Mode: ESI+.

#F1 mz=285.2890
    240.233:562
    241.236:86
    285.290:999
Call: Likely N-[3-(Dimethylamino)propyl]dodecanamide, CCCCCCCCCCCC(=O)NCCCN(C)C or a close isomer (C17H36N2O, [M+H]+). Class: Fatty Acyls. Confidence 0.90. Retention time: 287 s.
Ranked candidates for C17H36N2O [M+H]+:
90% N-[3-(Dimethylamino)propyl]dodecanamide, CCCCCCCCCCCC(=O)NCCCN(C)C
10% not listed

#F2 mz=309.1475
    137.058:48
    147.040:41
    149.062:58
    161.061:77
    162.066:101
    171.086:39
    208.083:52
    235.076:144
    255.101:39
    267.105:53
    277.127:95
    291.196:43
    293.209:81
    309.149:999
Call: Assigned ions: 255.101 C16H15O3+, 235.076 C16H11O2+. Tentative composition C20H21O3+. Retention time: 287 s.

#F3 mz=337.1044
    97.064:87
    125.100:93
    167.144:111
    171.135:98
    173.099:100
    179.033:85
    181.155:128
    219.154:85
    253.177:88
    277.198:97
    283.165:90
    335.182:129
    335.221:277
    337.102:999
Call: Tentative composition C18H18NaO5+. Another ion of the same compound would help confirm this. Retention time: 289 s.

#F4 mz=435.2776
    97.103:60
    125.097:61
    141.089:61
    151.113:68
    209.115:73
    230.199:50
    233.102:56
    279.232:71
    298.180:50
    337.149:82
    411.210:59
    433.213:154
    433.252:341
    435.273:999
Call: Small ions: 125.097 C8H13O+. Retention time: 289 s.

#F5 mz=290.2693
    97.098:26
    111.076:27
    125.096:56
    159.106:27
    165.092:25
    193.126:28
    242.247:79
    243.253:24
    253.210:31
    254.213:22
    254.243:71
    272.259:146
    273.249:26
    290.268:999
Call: Mass differences fit H2O to 272.259. Assigned ions: 272.259 C16H34NO2+, 242.247 C15H32NO+. Tentative composition C16H36NO3+. Retention time: 290 s.

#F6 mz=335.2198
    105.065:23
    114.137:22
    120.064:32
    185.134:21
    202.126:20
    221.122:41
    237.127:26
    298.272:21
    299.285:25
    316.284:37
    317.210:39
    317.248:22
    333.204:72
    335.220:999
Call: Mass differences fit H2O to 317.210. Tentative composition C18H32NaO4+. A better scan would help confirm this. Retention time: 291 s.

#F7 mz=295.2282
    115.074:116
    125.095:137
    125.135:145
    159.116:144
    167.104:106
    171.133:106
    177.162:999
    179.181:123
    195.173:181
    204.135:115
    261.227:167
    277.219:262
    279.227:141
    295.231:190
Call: Ion formula C18H31O3+; adduct and structure open. A better scan would help confirm this. Confidence 0.96. Retention time: 291 s.

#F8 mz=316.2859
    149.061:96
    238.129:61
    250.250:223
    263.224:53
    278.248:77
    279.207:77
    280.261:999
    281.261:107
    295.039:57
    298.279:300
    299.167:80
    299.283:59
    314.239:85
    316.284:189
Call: Peaks explained: 280.261 C18H34NO+, 250.250 C17H32N+. Likely formula C18H37NO3 ([M+H]+, ion C18H38NO3+). Confidence 0.76. Retention time: 291 s.

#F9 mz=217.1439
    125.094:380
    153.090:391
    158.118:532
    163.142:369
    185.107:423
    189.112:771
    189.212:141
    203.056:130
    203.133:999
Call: Mass differences fit C2H4 to 189.112. Small ions: 158.118 C8H16NO2+. Retention time: 293 s.

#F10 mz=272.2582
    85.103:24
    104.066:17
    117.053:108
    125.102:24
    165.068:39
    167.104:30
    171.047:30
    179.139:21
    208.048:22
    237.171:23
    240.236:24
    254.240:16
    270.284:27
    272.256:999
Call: Tentative composition C16H34NO2+. Retention time: 294 s.

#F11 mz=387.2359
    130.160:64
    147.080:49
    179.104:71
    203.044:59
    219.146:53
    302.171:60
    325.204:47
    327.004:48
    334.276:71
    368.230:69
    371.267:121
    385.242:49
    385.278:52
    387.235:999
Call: Ion formula C18H36NaO7+; adduct and structure open. Another ion of the same compound would help confirm this. Retention time: 294 s.

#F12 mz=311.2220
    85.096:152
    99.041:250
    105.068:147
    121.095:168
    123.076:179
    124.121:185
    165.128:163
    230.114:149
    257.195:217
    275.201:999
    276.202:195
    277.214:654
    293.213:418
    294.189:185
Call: Mass differences fit 2 H2O to 275.201. Likely formula C18H30O4 ([M+H]+, ion C18H31O4+). Some main peaks are unassigned, so the spectrum may be mixed. Retention time: 294 s.

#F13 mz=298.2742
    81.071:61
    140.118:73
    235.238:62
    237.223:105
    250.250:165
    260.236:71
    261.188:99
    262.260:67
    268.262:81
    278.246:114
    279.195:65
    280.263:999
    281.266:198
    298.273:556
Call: Mass differences fit H2O to 280.263. Fragment formulas: 280.263 C18H34NO+, 268.262 C17H34NO+. Likely formula C18H35NO2 ([M+H]+, ion C18H36NO2+). Confidence 0.77. Retention time: 295 s.

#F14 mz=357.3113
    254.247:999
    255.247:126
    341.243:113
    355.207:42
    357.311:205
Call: Likely formula C20H40N2O3 ([M+H]+, ion C20H41N2O3+). A better scan would help confirm this. Confidence 0.71. Retention time: 296 s.
Ranked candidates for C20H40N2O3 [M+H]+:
14% carboxymethyl-dimethyl-[3-(tridecanoylamino)propyl]azanium, CCCCCCCCCCCCC(=O)NCCC[N+](C)(C)CC(=O)[O-]
4% CCCCCCCCCCCCCC(=O)NCC[N+](C)(C)CC(=O)[O-] (in silico)
82% not listed

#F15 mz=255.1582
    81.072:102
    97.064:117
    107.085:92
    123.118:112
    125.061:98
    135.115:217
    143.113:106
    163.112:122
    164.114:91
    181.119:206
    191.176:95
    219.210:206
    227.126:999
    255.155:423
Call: Mass differences fit C2H4 to 227.126. Tentative composition C14H23O4+. Confidence 0.62. Retention time: 296 s.
Ranked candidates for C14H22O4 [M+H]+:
10% CCOC(=O)CC1(C)CCC2C1C(=O)OC2(C)C
6% ethyl 2-(5-tert-butyl-2-oxocyclohexyl)-2-oxoacetate, CCOC(=O)C(=O)C1CC(C(C)(C)C)CCC1=O
5% CCCC12CCC(O1)C(C)(C(=O)OCC)C(=O)C2
79% not listed

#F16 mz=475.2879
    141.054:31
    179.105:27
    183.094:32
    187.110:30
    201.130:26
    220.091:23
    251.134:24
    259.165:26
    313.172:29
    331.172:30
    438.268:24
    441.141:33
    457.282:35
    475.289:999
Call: Ion formula C22H44NaO9+; adduct and structure open. Another ion of the same compound would help confirm this. Retention time: 297 s.

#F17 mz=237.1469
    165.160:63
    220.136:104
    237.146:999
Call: Tentative composition C14H21O3+. A better scan would help confirm this. Retention time: 297 s.

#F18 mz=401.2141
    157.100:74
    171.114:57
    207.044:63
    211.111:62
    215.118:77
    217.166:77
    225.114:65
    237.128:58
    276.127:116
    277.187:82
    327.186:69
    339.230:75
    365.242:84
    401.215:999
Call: Tentative composition C18H34NaO8+. A better scan would help confirm this. Retention time: 297 s.

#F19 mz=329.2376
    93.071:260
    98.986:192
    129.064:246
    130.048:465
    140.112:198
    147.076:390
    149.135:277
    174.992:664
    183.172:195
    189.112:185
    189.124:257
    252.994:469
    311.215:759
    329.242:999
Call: Small ions: 93.071 C7H9+. Retention time: 297 s.

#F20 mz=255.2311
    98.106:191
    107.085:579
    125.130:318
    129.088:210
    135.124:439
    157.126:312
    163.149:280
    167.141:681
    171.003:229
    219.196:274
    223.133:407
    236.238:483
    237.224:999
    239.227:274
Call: Tentative composition C16H31O2+. Retention time: 300 s.

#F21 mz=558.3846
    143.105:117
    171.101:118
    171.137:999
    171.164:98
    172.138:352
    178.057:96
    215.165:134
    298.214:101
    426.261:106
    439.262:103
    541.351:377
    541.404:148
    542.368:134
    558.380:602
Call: [M+NH4]+ of C26H52O11; best candidate, uncertain: CCCCCCCC(=O)OCCOCCOCCOCCOCCOCCOCCOCCOCCO. A better scan would help confirm this. Confidence 0.70. Retention time: 300 s.
Ranked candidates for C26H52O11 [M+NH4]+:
70% CCCCCCCC(=O)OCCOCCOCCOCCOCCOCCOCCOCCOCCO
5% CCCCC(CC)C(=O)OCCOCCOCCOCCOCCOCCOCCOCCOCCO
25% not listed

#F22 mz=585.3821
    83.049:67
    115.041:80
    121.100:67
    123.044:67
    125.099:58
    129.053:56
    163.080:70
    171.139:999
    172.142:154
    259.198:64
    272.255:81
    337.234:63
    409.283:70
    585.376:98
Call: Tentative composition C28H57O12+. A better scan would help confirm this. Retention time: 301 s.

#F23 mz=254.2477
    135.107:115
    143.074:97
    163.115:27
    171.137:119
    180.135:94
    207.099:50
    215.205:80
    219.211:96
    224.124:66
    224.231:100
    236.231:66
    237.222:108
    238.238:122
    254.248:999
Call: Mass differences fit NH3 to 237.222, H2O + NH3 to 219.211. Main product ions: 237.222 C16H29O+, 219.211 C16H27+. Tentative composition C16H32NO+. Retention time: 302 s.

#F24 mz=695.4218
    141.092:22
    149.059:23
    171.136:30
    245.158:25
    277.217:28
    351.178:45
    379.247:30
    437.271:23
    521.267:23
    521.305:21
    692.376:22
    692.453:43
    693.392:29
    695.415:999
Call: Tentative composition C32H64NaO14+. Another ion of the same compound would help confirm this. Retention time: 302 s.

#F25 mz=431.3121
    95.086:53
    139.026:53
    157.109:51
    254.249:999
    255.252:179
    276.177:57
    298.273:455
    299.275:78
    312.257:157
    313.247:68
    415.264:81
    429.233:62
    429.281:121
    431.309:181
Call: [M+H]+ of C22H42N2O6; a weak lead is CCCCCCCCCCCCCC(=O)N(CCO)CCN(CC(=O)O)CC(=O)O or something close to it. A better scan would help confirm this. Confidence 0.58. Retention time: 303 s.
Ranked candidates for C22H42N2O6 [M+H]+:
58% CCCCCCCCCCCCCC(=O)N(CCO)CCN(CC(=O)O)CC(=O)O
42% not listed

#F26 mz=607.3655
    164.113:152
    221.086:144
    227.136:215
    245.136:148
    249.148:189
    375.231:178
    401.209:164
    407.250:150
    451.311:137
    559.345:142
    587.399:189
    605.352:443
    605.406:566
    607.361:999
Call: Tentative composition C28H56NaO12+. Another ion of the same compound would help confirm this. Retention time: 303 s.

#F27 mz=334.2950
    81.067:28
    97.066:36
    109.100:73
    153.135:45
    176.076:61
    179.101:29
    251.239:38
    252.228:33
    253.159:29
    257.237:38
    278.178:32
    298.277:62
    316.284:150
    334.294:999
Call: Mass differences fit H2O to 316.284. Fragments: 316.284 C18H38NO3+, 109.100 C8H13+. Tentative composition C18H40NO4+. Retention time: 304 s.

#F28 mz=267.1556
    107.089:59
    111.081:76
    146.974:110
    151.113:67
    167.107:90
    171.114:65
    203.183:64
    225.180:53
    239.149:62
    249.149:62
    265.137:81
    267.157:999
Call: Tentative composition C13H24NaO4+. A better scan would help confirm this. Retention time: 304 s.

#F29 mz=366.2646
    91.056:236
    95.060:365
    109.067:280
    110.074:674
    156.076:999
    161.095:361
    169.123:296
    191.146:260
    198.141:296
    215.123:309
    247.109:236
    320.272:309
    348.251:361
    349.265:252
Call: Small ions: 169.123 C10H17O2+, 95.060 C5H7N2+. Retention time: 304 s.

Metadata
Organism: Homo sapiens
MS platform: maXis
Preparation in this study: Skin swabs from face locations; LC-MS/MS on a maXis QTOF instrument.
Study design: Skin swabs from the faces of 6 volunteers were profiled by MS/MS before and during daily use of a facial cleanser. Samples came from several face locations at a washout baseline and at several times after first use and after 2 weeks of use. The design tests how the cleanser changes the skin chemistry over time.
This injection: treatment: Colgate facial cleanser; time: day 14, 24 hours after use; material: facial skin swab
Project: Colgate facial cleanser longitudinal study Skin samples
Tags: Facial cleanser, skin, temporal
